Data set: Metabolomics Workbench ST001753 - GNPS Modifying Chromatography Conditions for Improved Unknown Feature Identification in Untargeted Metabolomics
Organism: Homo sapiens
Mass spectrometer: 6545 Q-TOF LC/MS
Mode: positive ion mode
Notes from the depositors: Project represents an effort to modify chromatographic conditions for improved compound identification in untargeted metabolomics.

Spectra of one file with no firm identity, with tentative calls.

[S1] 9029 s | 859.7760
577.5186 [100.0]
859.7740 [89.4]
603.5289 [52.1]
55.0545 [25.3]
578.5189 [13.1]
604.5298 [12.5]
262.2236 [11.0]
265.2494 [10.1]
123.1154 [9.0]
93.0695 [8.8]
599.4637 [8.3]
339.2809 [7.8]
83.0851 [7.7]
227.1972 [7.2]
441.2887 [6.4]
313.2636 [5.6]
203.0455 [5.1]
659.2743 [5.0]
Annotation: Best ion formula, uncertain: C55H103O6+.
Peaks:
- 55.0545 = C4H7+
- 83.0851 = C6H11+
- 93.0695 = C7H9+
- 577.5186 = C37H69O4+
- 859.7740 = precursor

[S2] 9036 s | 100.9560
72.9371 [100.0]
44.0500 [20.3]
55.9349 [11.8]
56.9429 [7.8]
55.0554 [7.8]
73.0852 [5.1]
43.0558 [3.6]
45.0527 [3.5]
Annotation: Likely inorganic or metal-containing ion.

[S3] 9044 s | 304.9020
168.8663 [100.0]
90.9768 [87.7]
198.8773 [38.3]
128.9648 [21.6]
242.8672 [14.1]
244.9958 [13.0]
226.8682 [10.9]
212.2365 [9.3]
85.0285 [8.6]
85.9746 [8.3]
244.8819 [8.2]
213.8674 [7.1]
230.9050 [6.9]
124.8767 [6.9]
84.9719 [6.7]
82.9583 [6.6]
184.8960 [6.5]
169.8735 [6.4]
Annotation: Likely inorganic or metal-containing ion.

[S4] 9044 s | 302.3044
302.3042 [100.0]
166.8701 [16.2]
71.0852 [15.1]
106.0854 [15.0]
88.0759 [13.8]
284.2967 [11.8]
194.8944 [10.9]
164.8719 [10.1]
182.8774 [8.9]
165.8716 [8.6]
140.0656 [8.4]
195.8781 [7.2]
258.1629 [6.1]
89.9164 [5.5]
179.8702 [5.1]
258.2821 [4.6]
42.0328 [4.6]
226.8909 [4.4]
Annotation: Ion formula C18H40NO2+; adduct and structure open.

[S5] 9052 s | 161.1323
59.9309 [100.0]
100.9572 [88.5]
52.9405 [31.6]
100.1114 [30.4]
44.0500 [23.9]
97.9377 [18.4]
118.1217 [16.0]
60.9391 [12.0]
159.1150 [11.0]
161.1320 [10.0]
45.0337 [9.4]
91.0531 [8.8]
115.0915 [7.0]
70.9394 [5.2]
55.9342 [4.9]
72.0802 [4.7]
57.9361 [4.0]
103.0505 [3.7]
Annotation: Unassigned.

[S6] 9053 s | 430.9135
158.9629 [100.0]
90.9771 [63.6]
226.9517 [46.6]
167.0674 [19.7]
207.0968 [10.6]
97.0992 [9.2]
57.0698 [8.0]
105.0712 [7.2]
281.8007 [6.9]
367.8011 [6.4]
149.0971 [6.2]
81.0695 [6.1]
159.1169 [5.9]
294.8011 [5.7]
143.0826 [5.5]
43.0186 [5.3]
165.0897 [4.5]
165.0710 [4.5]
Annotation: Low-mass fragments fit 159.1169 C12H15+, 81.0695 C6H9+, 57.0698 C4H9+.

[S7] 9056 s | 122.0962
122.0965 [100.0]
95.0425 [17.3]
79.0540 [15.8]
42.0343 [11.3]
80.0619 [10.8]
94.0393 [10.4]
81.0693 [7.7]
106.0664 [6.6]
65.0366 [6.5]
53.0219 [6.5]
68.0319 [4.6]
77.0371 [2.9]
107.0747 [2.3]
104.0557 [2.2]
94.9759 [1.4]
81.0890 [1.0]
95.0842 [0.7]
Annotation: Ion formula C8H12N+; adduct and structure open.

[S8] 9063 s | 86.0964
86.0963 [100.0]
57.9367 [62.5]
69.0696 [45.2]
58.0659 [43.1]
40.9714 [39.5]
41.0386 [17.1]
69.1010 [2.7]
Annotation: Likely formula C5H11N ([M+H]+, ion C5H12N+).
Peaks:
- 41.0386 = C3H5+
- 58.0659 = C3H8N+
- 69.0696 = C5H9+
- 86.0963 = precursor

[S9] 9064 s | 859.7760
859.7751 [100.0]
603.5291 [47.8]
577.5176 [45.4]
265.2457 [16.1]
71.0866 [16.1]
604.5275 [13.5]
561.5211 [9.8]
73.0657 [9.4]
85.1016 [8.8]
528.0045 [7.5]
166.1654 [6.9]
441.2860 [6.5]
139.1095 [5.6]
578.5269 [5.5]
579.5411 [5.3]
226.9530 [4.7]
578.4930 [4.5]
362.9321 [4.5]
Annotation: Best ion formula, uncertain: C55H103O6+.

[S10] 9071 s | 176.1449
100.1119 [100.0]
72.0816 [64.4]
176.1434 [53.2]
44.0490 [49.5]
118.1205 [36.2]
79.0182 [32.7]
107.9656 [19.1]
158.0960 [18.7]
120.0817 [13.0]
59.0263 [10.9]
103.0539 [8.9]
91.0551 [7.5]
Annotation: Mass differences fit C4H8 to 120.0817. Low-mass fragments fit 103.0539 C8H7+, 100.1119 C6H14N+, 44.0490 C2H6N+.

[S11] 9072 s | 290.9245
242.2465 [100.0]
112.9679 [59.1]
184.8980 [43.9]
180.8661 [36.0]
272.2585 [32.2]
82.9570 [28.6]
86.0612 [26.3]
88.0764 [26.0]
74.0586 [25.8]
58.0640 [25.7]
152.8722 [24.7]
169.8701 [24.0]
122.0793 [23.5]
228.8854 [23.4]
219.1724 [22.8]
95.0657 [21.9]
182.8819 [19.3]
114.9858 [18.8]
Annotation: No annotation.

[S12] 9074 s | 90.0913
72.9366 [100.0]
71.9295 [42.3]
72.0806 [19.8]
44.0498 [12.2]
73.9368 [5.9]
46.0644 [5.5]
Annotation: Ion formula C4H12NO+; adduct and structure open. Some main peaks are unassigned, so the spectrum may be mixed.

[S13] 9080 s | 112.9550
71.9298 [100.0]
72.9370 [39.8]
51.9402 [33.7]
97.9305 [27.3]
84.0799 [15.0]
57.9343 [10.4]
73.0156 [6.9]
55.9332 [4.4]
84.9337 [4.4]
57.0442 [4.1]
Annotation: Likely inorganic or metal-containing ion.

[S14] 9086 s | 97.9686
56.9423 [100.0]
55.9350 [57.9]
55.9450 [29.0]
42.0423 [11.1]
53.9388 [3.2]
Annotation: Likely inorganic or metal-containing ion.

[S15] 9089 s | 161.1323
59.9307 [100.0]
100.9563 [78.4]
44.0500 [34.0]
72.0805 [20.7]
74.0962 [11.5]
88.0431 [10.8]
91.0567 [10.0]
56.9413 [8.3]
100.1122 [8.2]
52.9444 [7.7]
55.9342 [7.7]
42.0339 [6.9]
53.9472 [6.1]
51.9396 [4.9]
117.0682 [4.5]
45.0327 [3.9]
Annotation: Unassigned.

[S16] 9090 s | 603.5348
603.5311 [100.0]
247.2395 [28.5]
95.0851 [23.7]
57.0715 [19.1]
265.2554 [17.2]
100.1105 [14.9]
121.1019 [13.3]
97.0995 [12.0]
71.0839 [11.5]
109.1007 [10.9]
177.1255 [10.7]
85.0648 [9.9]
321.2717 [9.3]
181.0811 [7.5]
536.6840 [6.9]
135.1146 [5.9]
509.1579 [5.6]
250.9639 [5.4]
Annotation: Best ion formula, uncertain: C39H71O4+.

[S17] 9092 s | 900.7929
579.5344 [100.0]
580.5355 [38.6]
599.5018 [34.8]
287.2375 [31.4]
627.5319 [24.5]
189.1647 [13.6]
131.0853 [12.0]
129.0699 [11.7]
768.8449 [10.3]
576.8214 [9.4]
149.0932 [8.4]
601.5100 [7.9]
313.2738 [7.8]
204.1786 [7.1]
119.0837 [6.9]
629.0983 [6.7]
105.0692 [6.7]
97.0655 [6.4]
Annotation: Low-mass fragments fit 131.0853 C10H11+, 129.0699 C10H9+, 105.0692 C8H9+.

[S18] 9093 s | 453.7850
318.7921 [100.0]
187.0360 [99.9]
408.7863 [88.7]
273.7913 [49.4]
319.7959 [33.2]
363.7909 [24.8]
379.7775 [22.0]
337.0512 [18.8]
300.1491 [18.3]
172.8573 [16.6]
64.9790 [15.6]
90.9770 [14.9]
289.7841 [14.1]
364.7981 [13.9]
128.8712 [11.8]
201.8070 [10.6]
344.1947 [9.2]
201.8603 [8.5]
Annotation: Likely inorganic or metal-containing ion.

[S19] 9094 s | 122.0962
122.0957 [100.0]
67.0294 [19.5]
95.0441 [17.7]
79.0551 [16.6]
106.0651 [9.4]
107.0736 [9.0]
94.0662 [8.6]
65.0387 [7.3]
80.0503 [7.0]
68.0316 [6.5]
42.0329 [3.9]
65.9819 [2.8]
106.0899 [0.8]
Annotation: Best ion formula, uncertain: C8H12N+. This spectrum alone may not be enough to confirm it.

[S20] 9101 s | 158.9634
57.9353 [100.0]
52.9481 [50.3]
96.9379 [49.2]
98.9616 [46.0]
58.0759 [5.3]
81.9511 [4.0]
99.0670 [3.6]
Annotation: Likely inorganic or metal-containing ion.

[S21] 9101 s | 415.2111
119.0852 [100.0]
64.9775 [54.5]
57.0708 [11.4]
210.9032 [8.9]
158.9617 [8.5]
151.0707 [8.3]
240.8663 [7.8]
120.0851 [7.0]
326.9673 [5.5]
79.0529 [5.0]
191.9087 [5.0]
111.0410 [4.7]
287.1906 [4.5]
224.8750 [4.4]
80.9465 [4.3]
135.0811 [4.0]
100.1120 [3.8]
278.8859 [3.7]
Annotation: Best ion formula, uncertain: C24H31O6+.
Structure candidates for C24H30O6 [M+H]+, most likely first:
- Austinoneol, C=C1C2(C)CC3=C(C)C4(C=CC(=O)OC4(C)C)CCC3(C)C1(C(=O)OC)C(=O)C2O (16%)
- something else (84%)
Peaks:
- 119.0852 = C9H11+

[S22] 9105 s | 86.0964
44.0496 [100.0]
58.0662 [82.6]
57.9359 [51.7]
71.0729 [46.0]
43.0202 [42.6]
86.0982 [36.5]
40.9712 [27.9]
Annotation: Ion formula C5H12N+; adduct and structure open.

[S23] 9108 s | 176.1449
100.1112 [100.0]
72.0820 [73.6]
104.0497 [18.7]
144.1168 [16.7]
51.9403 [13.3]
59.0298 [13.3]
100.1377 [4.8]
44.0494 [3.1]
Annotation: Low-mass fragments fit 104.0497 C7H6N+, 100.1112 C6H14N+.

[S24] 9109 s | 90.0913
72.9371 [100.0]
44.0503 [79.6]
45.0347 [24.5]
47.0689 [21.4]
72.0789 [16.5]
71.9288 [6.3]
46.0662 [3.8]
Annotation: Best ion formula, uncertain: C4H12NO+. This spectrum alone may not be enough to confirm it. Some main peaks are unassigned, so the spectrum may be mixed.

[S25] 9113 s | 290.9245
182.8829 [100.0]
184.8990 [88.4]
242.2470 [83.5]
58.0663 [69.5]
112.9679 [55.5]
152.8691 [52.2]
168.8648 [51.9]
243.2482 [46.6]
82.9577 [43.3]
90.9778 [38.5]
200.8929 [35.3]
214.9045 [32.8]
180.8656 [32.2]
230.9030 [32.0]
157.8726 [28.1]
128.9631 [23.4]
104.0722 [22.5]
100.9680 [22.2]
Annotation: Likely inorganic or metal-containing ion.
